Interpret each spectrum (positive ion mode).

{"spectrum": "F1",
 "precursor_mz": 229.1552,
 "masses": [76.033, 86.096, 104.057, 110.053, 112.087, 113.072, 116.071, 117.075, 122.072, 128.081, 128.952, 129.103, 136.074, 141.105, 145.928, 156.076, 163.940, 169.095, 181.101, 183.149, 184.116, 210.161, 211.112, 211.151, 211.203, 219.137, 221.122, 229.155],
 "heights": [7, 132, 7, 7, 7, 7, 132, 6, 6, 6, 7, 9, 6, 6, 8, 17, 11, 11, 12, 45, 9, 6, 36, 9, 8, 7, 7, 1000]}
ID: Ion C11H21N2O3+, likely [M+H]+ of C11H20N2O3; structure open. Confidence 0.83. Retention time: 0.7 min.
Chance of each structure for C11H20N2O3 [M+H]+: H-Ile-Pro-OH, CCC(C)C(N)C(=O)N1CCCC1C(=O)O (0.14); Leucylproline, CC(C)CC(N)C(=O)N1CCCC1C(=O)O (0.09); something else (0.77)
Peak assignments: 229.155 = precursor; 183.149 = C10H19N2O+; 136.074 = C8H10NO+; 116.071 = C5H10NO2+; 113.072 = C5H9N2O+; 86.096 = C5H12N+

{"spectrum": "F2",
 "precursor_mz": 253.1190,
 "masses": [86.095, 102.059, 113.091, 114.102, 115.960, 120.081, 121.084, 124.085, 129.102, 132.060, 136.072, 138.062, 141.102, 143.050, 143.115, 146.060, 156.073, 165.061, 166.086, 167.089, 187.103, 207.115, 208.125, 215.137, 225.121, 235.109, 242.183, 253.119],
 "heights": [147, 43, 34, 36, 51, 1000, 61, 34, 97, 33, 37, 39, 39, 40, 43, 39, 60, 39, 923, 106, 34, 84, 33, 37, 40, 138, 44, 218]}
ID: [M+H]+ of C12H16N2O4; a weak lead is Ser-phe, NC(CO)C(=O)NC(Cc1ccccc1)C(=O)O or something close to it. Likely class: Carboxylic acids and derivatives. Confidence 0.70. Retention time: 0.7 min.
Chance of each structure for C12H16N2O4 [M+H]+: Ser-phe, NC(CO)C(=O)NC(Cc1ccccc1)C(=O)O (0.70); something else (0.30)
Peak assignments: 253.119 = precursor; 235.109 = C12H15N2O3+; 166.086 = C9H12NO2+; 86.095 = C5H12N+

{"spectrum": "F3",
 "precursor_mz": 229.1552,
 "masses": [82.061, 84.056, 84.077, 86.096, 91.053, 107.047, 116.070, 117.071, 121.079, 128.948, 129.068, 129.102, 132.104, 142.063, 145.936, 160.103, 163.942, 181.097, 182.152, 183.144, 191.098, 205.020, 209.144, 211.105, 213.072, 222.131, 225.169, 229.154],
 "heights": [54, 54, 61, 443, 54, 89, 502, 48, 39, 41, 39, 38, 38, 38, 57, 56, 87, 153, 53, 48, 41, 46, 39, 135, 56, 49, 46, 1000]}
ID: Ion C11H21N2O3+, likely [M+H]+ of C11H20N2O3; structure open. Confidence 0.80. Retention time: 0.8 min.
Peak assignments: 229.154 = precursor; 181.097 = C9H13N2O2+; 116.070 = C5H10NO2+; 91.053 = C7H7+; 86.096 = C5H12N+

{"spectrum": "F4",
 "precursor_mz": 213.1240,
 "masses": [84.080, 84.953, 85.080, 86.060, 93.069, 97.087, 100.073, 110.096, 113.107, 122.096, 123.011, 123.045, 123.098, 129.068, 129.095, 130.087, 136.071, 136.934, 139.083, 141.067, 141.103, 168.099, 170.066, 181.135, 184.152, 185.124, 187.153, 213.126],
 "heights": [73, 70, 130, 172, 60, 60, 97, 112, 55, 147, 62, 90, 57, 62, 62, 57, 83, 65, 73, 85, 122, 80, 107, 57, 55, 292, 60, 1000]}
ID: By mass alone: 141.103 C7H13N2O+, 122.096 C8H12N+, 113.107 C6H13N2+, 86.060 C4H8NO+, 84.080 C5H10N+. No confident formula. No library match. Retention time: 0.8 min.

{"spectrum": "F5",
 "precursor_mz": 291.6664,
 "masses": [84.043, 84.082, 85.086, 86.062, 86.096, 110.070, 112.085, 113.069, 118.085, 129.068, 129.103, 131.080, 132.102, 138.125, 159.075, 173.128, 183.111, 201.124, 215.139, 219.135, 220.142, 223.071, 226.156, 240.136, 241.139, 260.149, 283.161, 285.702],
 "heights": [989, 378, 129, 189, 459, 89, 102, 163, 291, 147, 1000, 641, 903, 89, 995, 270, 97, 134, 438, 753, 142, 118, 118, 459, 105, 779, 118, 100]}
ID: By mass alone: 86.096 C5H12N+, 84.082 C5H10N+. No confident formula. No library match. Retention time: 0.8 min.

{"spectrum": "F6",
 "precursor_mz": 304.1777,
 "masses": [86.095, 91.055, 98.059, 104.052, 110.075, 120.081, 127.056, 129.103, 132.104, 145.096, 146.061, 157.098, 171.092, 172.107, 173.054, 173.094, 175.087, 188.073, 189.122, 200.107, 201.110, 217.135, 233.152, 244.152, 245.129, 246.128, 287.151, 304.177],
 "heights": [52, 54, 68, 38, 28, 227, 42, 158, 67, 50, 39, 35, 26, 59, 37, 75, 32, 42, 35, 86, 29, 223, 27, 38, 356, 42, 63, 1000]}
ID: [M+H]+ of C15H21N5O2; a weak lead is N=C(N)NCCCC1NC(=O)C(Cc2ccccc2)NC1=O or something close to it. Confidence 0.53. Retention time: 0.8 min.
Chance of each structure for C15H21N5O2 [M+H]+: N=C(N)NCCCC1NC(=O)C(Cc2ccccc2)NC1=O (0.53); something else (0.47)
Peak assignments: 304.177 = precursor; 287.151 = C15H19N4O2+; 245.129 = C14H17N2O2+; 200.107 = C13H14NO+; 175.087 = C10H11N2O+; 173.094 = C10H11N3+•; 172.107 = C7H14N3O2+; 171.092 = C11H11N2+; 146.061 = C9H8NO+; 145.096 = C6H13N2O2+; 91.055 = C7H7+; 86.095 = C5H12N+

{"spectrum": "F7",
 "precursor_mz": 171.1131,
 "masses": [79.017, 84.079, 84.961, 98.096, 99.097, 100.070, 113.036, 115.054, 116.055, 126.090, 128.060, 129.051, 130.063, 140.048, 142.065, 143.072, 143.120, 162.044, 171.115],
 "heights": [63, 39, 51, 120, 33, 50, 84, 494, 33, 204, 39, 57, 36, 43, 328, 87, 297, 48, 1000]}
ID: The ion is C8H15N2O2+. This scan alone may not settle the call. Retention time: 0.8 min.

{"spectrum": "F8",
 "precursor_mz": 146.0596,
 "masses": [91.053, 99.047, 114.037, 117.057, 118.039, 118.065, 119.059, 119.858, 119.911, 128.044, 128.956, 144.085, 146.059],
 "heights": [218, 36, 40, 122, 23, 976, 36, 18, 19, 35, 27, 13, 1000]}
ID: The ion is C9H8NO+. This scan alone may not settle the call. Confidence 0.98. Retention time: 0.9 min.
Peak assignments: 146.059 = precursor; 118.065 = C8H8N+; 117.057 = C8H7N+•

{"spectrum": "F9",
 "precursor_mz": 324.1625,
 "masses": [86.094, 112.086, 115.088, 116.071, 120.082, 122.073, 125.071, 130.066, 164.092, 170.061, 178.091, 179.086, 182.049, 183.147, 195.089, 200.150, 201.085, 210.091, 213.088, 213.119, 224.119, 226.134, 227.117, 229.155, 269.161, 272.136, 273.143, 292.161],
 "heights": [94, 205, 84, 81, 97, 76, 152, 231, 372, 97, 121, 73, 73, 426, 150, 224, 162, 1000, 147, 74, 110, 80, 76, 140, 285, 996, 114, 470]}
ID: By mass alone: 130.066 C9H8N+, 116.071 C5H10NO2+. No confident formula. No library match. Retention time: 0.9 min.

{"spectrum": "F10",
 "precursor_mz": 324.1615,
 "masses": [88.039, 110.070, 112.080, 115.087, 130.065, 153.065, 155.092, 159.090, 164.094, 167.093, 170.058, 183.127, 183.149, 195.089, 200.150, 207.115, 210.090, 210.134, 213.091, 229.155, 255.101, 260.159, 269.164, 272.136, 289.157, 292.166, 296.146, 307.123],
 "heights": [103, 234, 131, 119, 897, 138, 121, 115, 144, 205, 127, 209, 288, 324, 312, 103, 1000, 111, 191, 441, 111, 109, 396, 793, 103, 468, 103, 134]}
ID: Tentative composition C20H22NO3+. This scan alone may not settle the call. Retention time: 0.9 min.

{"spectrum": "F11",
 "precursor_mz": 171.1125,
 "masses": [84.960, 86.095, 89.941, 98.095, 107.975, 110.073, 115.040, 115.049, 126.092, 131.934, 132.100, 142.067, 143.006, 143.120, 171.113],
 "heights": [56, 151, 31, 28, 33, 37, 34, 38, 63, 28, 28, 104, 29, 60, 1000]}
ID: The ion is C8H15N2O2+. This scan alone may not settle the call. Retention time: 0.9 min.

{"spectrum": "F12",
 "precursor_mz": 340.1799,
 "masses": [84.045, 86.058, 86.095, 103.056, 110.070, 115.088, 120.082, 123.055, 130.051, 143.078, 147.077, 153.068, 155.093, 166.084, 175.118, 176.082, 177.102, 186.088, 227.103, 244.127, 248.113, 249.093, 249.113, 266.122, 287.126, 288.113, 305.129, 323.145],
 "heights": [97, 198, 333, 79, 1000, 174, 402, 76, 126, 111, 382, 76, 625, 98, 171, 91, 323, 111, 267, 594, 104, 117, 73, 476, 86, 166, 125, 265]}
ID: By mass alone: 86.095 C5H12N+, 84.045 C4H6NO+. No confident formula. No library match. Retention time: 0.9 min.

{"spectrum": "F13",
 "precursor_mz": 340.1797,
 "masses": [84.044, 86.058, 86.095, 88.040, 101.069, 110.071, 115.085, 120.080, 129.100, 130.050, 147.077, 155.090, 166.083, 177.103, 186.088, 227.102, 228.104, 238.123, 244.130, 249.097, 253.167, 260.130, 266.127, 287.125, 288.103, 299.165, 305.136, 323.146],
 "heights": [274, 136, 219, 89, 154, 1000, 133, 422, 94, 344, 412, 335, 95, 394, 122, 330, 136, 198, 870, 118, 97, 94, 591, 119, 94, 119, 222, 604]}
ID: By mass alone: 115.085 C5H11N2O+, 88.040 C3H6NO2+, 86.095 C5H12N+. No confident formula. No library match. Retention time: 0.9 min.

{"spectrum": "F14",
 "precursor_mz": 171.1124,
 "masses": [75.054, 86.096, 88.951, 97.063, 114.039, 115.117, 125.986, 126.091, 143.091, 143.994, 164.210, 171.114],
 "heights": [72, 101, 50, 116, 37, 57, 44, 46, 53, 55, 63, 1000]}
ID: Tentative composition C8H15N2O2+. Possibly formed in the source. Retention time: 0.9 min.

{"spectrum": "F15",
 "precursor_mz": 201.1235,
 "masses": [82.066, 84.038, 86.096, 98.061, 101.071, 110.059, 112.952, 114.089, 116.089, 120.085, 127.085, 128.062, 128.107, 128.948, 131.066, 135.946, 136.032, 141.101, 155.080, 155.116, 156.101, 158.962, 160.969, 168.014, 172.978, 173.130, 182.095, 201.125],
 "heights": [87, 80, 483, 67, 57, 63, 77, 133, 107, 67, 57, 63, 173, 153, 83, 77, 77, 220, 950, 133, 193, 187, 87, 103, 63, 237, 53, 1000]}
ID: Precursor loses CO to 173.130, CH3NO to 156.101. Ranked ion formulas (unconfirmed): C9H17N2O3+ 0.52. Top candidate: [M+H]+ of C9H16N2O3. Assuming C9H17N2O3+: fragment formulas: 156.101 C8H14NO2+, 155.080 C7H11N2O2+, 128.107 C7H14NO+, 127.085 C6H11N2O+, 110.059 C6H8NO+, 101.071 C4H9N2O+, 86.096 C5H12N+, 82.066 C5H8N+. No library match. Retention time: 0.9 min.

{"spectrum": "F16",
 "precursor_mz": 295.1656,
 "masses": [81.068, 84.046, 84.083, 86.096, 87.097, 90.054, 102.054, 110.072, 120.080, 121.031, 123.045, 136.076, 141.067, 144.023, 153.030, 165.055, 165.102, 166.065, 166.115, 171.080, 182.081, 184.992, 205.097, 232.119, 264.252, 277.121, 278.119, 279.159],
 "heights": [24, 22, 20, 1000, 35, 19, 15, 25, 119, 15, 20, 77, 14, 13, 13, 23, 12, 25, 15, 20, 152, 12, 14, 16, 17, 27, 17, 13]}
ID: [M+H]+ of C15H22N2O4; a weak lead is H-Leu-Tyr-OH, CC(C)CC(N)C(=O)NC(Cc1ccc(O)cc1)C(=O)O or something close to it. Confidence 0.54. Retention time: 1.0 min.
Chance of each structure for C15H22N2O4 [M+H]+: H-Leu-Tyr-OH, CC(C)CC(N)C(=O)NC(Cc1ccc(O)cc1)C(=O)O (0.54); Ile-Tyr, CCC(C)C(N)C(=O)NC(Cc1ccc(O)cc1)C(=O)O (0.11); something else (0.35)
Peak assignments: 182.081 = C9H12NO3+; 136.076 = C8H10NO+; 86.096 = C5H12N+

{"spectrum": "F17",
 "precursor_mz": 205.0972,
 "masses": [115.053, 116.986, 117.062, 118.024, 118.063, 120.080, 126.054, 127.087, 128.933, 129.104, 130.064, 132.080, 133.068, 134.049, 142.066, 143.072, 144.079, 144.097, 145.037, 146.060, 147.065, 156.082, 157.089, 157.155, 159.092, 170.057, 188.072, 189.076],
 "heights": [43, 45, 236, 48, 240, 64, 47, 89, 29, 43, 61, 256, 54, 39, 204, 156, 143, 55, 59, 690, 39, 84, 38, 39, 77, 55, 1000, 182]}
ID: The ion is C11H13N2O2+. This scan alone may not settle the call. Retention time: 1.0 min.

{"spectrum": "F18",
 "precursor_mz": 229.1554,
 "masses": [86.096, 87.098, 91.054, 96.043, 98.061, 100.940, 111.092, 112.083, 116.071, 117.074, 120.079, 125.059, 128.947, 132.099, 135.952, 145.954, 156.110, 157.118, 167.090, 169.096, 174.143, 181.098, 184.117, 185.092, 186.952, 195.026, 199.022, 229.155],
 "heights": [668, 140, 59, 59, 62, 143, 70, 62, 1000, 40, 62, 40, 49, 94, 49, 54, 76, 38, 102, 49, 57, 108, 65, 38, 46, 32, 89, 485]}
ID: Ion C11H21N2O3+, likely [M+H]+ of C11H20N2O3; structure open. Likely class: Carboxylic acids and derivatives. Confidence 0.83. Retention time: 1.0 min.
Peak assignments: 229.155 = precursor; 181.098 = C9H13N2O2+; 169.096 = C8H13N2O2+; 125.059 = C7H9O2+; 116.071 = C5H10NO2+; 111.092 = C6H11N2+; 96.043 = C5H6NO+; 91.054 = C7H7+; 86.096 = C5H12N+

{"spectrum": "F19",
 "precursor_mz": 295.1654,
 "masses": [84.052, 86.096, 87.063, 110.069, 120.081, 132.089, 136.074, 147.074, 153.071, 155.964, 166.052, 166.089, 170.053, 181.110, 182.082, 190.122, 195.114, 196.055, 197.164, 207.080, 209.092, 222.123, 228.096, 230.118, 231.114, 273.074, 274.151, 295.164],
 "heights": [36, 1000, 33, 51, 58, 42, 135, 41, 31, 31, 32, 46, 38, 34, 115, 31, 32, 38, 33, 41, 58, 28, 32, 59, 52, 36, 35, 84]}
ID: [M+H]+ of C15H22N2O4; a weak lead is Ile-Tyr, CCC(C)C(N)C(=O)NC(Cc1ccc(O)cc1)C(=O)O or something close to it. Confidence 0.58. Retention time: 1.0 min.
Chance of each structure for C15H22N2O4 [M+H]+: H-Leu-Tyr-OH, CC(C)CC(N)C(=O)NC(Cc1ccc(O)cc1)C(=O)O (0.30); Ile-Tyr, CCC(C)C(N)C(=O)NC(Cc1ccc(O)cc1)C(=O)O (0.27); something else (0.43)
Peak assignments: 295.164 = precursor; 231.114 = C13H15N2O2+; 230.118 = C14H16NO2+; 209.092 = C10H13N2O3+; 182.082 = C9H12NO3+; 136.074 = C8H10NO+; 86.096 = C5H12N+

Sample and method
Instrument: maXis
Sample: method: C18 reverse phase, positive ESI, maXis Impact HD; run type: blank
Dataset: HMP cultures full set
Accession: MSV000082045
